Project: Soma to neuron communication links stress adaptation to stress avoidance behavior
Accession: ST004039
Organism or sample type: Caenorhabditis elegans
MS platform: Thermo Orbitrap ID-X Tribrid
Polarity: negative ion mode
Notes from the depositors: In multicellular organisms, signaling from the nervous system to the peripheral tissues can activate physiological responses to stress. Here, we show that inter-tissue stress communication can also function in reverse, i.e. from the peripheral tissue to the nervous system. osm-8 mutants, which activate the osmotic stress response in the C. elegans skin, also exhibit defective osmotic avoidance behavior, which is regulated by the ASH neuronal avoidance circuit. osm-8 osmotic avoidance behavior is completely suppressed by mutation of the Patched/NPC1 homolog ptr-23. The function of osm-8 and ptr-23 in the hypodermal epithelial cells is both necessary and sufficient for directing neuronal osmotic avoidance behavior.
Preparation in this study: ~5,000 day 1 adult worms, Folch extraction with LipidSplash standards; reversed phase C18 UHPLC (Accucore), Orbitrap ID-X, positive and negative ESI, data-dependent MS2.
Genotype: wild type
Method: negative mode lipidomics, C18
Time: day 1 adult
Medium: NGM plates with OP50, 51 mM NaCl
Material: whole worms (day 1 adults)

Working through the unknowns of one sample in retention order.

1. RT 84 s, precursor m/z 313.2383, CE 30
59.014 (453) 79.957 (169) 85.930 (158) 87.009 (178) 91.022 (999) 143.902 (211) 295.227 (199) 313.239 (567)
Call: Best ion formula, uncertain: C18H33O4-. A better scan would help confirm this. The spectrum may be mixed.

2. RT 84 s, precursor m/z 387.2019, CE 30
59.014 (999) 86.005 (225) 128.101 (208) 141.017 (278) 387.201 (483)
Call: Best ion formula, uncertain: C19H31O8-. The spectrum may be mixed.
Fragment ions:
- 387.201 precursor
- 59.014 C2H3O2-

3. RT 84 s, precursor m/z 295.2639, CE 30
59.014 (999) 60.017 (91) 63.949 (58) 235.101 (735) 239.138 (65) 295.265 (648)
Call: Best ion formula, uncertain: C19H35O2-. A better scan would help confirm this. The spectrum may be mixed.
Fragment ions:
- 295.265 precursor
- 59.014 C2H3O2-

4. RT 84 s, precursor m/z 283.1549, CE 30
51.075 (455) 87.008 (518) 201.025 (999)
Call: Best ion formula, uncertain: C15H23O5-. The spectrum may be mixed.

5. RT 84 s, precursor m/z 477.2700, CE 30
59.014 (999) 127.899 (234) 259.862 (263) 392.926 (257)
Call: Best ion formula, uncertain: C23H41O10-. This ion alone may not settle the call. The spectrum may be mixed.
Fragment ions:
- 59.014 C2H3O2-

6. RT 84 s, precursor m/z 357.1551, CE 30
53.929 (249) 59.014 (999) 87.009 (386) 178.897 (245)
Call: Composition C17H25O8-; not identified further. A better scan would help confirm this. The spectrum may be mixed.
Fragment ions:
- 87.009 C3H3O3-
- 59.014 C2H3O2-

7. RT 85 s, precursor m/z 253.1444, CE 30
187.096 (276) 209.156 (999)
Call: Composition C14H21O4-; not identified further. A better scan would help confirm this. The spectrum may be mixed.

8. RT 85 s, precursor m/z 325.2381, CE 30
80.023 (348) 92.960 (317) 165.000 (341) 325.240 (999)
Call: Best ion formula, uncertain: C19H33O4-. A better scan would help confirm this. The spectrum may be mixed.
